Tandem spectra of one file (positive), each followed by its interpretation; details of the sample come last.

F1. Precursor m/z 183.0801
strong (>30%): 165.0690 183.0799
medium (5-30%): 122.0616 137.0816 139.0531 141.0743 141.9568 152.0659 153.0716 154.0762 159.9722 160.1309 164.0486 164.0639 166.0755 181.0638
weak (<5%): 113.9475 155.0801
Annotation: Tentative composition C13H11O+. The call may need more than this one scan. tR 159 s.

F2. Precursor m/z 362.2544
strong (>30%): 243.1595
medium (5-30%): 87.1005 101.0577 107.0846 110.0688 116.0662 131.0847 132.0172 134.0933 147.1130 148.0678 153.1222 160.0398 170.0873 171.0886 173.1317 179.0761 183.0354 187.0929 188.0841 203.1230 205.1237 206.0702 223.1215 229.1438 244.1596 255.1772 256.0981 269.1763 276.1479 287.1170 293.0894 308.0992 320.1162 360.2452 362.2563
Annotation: Small ions: 173.1317 C13H17+, 131.0847 C10H11+, 107.0846 C8H11+. Candidate ion formulas, none certain: C18H36NO6+ (38% of fragment height). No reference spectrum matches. tR 164 s.

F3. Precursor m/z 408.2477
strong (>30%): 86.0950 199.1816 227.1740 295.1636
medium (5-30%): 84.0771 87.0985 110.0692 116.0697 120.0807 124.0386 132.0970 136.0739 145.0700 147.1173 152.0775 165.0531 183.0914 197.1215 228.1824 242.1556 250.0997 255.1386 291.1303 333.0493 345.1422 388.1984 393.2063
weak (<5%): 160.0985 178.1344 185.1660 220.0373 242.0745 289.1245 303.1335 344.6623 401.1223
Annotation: Likely Leu-Leu-Tyr, CC(C)CC(N)C(=O)NC(CC(C)C)C(=O)NC(Cc1ccc(O)cc1)C(=O)O or a close isomer (C21H33N3O5, [M+H]+). tR 152 s.
Possible structures for C21H33N3O5 [M+H]+ (probability): Leu-Leu-Tyr, CC(C)CC(N)C(=O)NC(CC(C)C)C(=O)NC(Cc1ccc(O)cc1)C(=O)O (6%); Leu-Ile-Tyr, CCC(C)C(NC(=O)C(N)CC(C)C)C(=O)NC(Cc1ccc(O)cc1)C(=O)O (5%); Ile-Leu-Tyr, CCC(C)C(N)C(=O)NC(CC(C)C)C(=O)NC(Cc1ccc(O)cc1)C(=O)O (3%); none of these (86%)
Peak formulas, by exact mass: 295.1636: C15H23N2O4+ (loss of C6H11NO); 242.0745: C9H12N3O5+ (loss of C12H22); 227.1740: C12H23N2O2+ (loss of C9H11NO3); 183.0914: C12H11N2+; 165.0531: C9H9O3+; 124.0386: C6H6NO2+; 120.0807: C8H10N+; 116.0697: C5H10NO2+; 86.0950: C5H12N+

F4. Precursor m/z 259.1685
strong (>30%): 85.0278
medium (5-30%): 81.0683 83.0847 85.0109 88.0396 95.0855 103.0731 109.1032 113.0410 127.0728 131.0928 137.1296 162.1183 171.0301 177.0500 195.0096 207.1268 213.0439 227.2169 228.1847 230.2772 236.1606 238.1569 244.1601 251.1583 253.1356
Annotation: Tentative composition C17H23O2+. Some main peaks are unassigned, so the spectrum may be mixed. tR 202 s.

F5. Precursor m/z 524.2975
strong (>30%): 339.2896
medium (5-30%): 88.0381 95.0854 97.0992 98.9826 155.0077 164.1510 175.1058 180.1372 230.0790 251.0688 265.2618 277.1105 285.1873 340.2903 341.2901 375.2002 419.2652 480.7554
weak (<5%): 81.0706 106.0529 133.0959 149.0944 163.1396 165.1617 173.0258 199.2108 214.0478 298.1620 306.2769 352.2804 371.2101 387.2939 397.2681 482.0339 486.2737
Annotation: Tentatively the lipid LPS 18:1 (C24H46NO9P, [M+H]+). tR 288 s.
Peak formulas, by exact mass: 339.2896: C21H39O3+ (loss of C3H8NO6P); 251.0688: C16H11O3+; 230.0790: C13H12NO3+; 214.0478: C12H8NO3+; 180.1372: C11H18NO+; 98.9826: H4O4P+; 95.0854: C7H11+; 88.0381: C3H6NO2+

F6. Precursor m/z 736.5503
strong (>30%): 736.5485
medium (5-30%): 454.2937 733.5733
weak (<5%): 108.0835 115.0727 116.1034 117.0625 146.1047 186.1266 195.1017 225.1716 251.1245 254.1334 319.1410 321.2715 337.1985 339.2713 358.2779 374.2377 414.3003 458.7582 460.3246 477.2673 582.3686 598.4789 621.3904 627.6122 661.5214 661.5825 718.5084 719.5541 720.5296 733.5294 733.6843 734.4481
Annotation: Tentative composition C44H75NNaO6+. This ion alone may not settle the call. tR 557 s.

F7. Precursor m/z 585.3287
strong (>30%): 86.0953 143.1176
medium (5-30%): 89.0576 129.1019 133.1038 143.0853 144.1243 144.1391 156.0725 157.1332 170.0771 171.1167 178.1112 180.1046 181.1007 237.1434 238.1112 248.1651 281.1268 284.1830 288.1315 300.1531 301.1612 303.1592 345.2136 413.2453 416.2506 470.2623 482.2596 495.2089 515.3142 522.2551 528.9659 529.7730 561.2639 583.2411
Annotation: Small ions: 171.1167 C13H15+, 157.1332 C8H17N2O+, 143.1176 C7H15N2O+, 143.0853 C11H11+, 129.1019 C6H13N2O+, 86.0953 C5H12N+. Possible markers: 86.0953 (leucine or isoleucine immonium). No confident formula. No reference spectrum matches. tR 164 s.

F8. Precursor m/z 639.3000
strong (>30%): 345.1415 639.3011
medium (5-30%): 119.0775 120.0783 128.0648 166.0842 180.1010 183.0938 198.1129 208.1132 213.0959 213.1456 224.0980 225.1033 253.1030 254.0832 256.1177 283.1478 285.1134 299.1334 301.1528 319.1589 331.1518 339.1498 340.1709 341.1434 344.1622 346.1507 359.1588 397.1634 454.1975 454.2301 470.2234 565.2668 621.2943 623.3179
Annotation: Ion C33H43N4O9+, likely [M+H]+ of C33H42N4O9; structure open. This scan alone may not settle the call. tR 168 s.
Peak formulas, by exact mass: 639.3011: C33H43N4O9+ precursor; 565.2668: C32H39NO8+•; 454.2301: C25H32N3O5+ (loss of C8H11NO4); 454.1975: C24H28N3O6+ (loss of C9H15NO3); 397.1634: C23H25O6+; 359.1588: C19H23N2O5+; 346.1507: C18H22N2O5+•; 345.1415: C18H21N2O5+; 341.1434: C14H21N4O6+; 339.1498: C11H23N4O8+; 319.1589: C12H23N4O6+; 301.1528: C17H21N2O3+; 256.1177: C12H18NO5+; 253.1030: C8H17N2O7+; 198.1129: C13H14N2+•; 180.1010: C10H14NO2+

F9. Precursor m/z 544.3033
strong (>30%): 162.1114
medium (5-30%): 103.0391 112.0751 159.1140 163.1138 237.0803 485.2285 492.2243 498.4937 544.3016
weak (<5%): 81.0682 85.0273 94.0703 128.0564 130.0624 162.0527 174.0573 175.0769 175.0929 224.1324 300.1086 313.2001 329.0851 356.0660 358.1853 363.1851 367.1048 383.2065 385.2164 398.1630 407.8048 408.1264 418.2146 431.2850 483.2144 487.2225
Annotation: Precursor loses C3H9N to 485.2285. Small ions: 103.0391 C4H7O3+. No confident formula. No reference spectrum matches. tR 224 s.

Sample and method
Source: Homo sapiens
MS platform: maXis
Extract: methanol-water (1:1)
Clinical group: healthy
Method: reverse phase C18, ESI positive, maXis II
Material: feces
Dataset: twin study
